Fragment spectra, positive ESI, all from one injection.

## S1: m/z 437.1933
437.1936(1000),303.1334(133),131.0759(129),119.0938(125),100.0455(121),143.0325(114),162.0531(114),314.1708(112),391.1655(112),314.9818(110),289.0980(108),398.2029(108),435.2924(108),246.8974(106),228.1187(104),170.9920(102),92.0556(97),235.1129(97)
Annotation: Tentative composition C24H30NaO6+. A better scan would help confirm this. Elutes at 6.0 min.

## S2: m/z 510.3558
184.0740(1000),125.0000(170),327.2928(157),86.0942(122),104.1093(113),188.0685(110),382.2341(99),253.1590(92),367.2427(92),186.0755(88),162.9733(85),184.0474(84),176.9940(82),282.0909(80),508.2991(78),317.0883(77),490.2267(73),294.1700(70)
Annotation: Tentatively the lipid LPC 17:0 (C25H52NO7P, [M+H]+). Elutes at 7.0 min.
Peak formulas, by exact mass: 125.0000 C2H6O4P+; 176.9940 C5H6O5P+; 253.1590 C18H21O+; 382.2341 C17H37NO6P+

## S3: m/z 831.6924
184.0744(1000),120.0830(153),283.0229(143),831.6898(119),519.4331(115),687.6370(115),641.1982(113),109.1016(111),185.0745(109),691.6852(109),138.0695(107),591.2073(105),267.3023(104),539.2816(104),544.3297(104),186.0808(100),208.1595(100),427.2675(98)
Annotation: Tentatively the lipid SM 42:1;O3 (C47H95N2O7P, [M+H]+). A better scan would help confirm this. Elutes at 7.0 min.
Peak formulas, by exact mass: 109.1016 C8H13+; 267.3023 C19H39+; 831.6898 C47H96N2O7P+ (precursor)

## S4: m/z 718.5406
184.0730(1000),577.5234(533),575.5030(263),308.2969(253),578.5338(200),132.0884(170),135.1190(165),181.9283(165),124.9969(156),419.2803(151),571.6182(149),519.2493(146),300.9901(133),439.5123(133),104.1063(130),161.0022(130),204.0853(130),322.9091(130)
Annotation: Tentative composition C39H77NO8P+. Elutes at 7.9 min.

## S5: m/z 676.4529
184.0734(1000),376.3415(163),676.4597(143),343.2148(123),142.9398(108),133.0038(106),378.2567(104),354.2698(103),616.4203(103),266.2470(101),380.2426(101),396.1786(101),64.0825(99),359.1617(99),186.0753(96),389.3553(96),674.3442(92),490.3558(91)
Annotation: Tentative composition C35H67NO9P+. Elutes at 7.9 min.
Peak formulas, by exact mass: 133.0038 C4H6O3P+; 266.2470 C17H32NO+; 376.3415 C21H46NO4+; 380.2426 C21H34NO5+; 396.1786 C16H31NO8P+; 676.4597 C35H67NO9P+ (precursor)

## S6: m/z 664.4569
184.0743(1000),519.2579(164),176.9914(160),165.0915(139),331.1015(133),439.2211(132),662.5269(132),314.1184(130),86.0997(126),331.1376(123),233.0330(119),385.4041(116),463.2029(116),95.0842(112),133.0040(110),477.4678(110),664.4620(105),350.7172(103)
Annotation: Tentative composition C34H67NO9P+. A better scan would help confirm this. Elutes at 8.4 min.

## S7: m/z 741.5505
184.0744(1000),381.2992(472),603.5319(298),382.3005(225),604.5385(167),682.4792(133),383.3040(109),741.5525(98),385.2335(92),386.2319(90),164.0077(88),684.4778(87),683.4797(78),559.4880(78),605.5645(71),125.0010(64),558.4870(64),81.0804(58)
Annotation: Tentative composition C41H78N2O7P+. Elutes at 9.2 min.
Peak formulas, by exact mass: 558.4870 C36H64NO3+; 604.5385 C35H75NO4P+; 682.4792 C38H69NO7P+ (C3H9N lost); 741.5525 C41H78N2O7P+ (precursor)

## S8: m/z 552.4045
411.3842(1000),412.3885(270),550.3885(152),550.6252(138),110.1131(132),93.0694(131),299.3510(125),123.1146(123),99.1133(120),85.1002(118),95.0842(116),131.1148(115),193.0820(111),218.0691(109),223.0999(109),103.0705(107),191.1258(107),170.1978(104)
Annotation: Tentative composition C28H59NO7P+. Elutes at 9.2 min.
Peak formulas, by exact mass: 85.1002 C6H13+; 93.0694 C7H9+; 95.0842 C7H11+; 191.1258 C9H19O4+; 411.3842 C26H51O3+

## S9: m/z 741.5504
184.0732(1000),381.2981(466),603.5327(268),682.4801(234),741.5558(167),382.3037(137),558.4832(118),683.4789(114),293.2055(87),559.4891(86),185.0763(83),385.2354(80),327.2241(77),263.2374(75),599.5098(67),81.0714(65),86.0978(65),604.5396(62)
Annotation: Tentatively the lipid SM 36:4;O3 (C41H77N2O7P, [M+H]+). Elutes at 9.2 min.
Peak formulas, by exact mass: 263.2374 C18H31O+; 381.2981 C23H41O4+; 604.5396 C35H75NO4P+; 682.4801 C38H69NO7P+ (C3H9N lost); 683.4789 C37H68N2O7P+ (C4H10 lost); 741.5558 C41H78N2O7P+ (precursor)

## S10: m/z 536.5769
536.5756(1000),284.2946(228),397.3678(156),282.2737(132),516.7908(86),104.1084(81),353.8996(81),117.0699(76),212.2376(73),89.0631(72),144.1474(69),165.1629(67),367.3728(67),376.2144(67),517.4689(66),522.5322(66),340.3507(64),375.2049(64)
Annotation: Tentative composition C36H74NO+. A better scan would help confirm this. Elutes at 9.3 min.

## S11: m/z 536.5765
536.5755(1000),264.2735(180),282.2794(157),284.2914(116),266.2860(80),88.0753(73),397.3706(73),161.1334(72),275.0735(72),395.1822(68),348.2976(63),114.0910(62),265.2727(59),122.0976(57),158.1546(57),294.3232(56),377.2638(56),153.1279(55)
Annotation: Small ions: 158.1546 C9H20NO+, 153.1279 C10H17O+, 88.0753 C4H10NO+. Elutes at 9.4 min.

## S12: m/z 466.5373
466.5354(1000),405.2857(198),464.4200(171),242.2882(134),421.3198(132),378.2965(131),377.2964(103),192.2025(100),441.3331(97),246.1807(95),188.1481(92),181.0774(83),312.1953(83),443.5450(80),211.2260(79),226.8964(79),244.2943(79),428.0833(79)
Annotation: Tentative composition C32H68N+. A better scan would help confirm this. Elutes at 9.7 min.

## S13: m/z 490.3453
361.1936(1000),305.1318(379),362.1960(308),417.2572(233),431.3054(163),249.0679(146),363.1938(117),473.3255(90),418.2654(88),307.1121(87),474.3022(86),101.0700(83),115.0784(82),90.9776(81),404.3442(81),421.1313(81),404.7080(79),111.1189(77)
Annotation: Tentative composition C31H44N3O2+. A better scan would help confirm this. Elutes at 9.8 min.

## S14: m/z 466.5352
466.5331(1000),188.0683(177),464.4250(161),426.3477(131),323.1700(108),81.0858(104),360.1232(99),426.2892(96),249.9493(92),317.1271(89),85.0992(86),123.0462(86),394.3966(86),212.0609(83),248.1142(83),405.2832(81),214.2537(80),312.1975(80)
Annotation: Tentative composition C32H68N+. Elutes at 9.8 min.

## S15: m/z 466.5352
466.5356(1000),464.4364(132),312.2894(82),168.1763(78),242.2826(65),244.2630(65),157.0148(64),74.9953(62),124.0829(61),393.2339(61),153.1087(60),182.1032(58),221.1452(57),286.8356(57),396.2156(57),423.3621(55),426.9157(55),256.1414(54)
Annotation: Tentative composition C32H68N+. A better scan would help confirm this. Elutes at 9.9 min.

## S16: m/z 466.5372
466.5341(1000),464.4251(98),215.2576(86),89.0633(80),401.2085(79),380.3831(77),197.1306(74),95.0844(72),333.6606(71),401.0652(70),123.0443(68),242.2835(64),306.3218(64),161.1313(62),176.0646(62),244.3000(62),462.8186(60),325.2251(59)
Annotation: Tentative composition C32H68N+. A better scan would help confirm this. Elutes at 9.9 min.

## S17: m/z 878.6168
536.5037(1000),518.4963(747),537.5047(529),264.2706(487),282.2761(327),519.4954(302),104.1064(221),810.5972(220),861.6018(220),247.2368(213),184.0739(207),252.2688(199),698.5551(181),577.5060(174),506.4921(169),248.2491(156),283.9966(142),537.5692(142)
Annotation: Mass differences fit C6H12O6 to 698.5551. Small ions: 104.1064 C5H14NO+. Commonly read as 104.1064 (choline), though other structures fit. Elutes at 10.1 min.

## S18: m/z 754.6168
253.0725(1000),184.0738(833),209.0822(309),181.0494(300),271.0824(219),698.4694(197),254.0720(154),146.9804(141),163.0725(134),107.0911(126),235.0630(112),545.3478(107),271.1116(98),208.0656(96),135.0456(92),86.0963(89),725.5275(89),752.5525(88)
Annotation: Small ions: 86.0963 C5H12N+. Elutes at 10.4 min.

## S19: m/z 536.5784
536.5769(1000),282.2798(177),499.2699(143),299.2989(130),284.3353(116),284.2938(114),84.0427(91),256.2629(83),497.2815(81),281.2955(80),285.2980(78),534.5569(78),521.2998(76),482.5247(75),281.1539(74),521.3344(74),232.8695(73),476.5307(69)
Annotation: Tentative composition C36H74NO+. A better scan would help confirm this. Elutes at 10.4 min.

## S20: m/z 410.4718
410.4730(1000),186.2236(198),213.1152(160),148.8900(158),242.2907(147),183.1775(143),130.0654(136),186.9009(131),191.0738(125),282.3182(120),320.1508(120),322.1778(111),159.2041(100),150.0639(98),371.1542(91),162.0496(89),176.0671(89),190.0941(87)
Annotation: Tentative composition C28H60N+. Elutes at 10.9 min.

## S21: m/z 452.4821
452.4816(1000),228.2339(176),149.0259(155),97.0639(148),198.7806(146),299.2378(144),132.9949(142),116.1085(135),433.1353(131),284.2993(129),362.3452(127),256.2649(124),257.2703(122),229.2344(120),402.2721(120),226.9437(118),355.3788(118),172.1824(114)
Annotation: Tentative composition C30H62NO+. A better scan would help confirm this. Elutes at 10.9 min.

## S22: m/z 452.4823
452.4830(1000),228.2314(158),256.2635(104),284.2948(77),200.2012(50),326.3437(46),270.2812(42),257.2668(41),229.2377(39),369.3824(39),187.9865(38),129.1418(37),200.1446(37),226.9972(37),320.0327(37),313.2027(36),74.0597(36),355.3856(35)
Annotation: Tentative composition C30H62NO+. Elutes at 11.0 min.

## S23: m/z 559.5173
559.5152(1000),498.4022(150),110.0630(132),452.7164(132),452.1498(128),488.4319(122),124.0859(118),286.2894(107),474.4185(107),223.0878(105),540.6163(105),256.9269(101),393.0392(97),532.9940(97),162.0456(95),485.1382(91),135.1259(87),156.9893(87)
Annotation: Tentative composition C34H68N2NaO2+. Another ion of the same compound would help confirm this. Elutes at 11.1 min.

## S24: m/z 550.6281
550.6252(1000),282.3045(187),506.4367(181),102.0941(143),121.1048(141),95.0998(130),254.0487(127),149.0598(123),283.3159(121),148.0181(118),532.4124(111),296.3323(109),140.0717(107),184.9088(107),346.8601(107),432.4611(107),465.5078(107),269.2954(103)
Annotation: Tentative composition C38H80N+. Much of the strong signal is not assigned to this ion. Elutes at 11.2 min.

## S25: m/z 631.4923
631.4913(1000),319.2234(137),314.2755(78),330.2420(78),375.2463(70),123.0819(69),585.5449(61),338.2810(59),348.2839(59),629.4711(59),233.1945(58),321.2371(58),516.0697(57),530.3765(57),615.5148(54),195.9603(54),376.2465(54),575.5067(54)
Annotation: Tentative composition C39H67O6+. A better scan would help confirm this. Elutes at 11.8 min.

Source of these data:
Organism listed for the study: Homo sapiens
MS platform: maXis
Preparation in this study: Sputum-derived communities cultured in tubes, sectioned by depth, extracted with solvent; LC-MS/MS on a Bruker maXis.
Sample metadata: treatment: tobramycin; material: sputum culture section
Study: 3D WinCF Tubes
Keywords: cystic fibrosis
MassIVE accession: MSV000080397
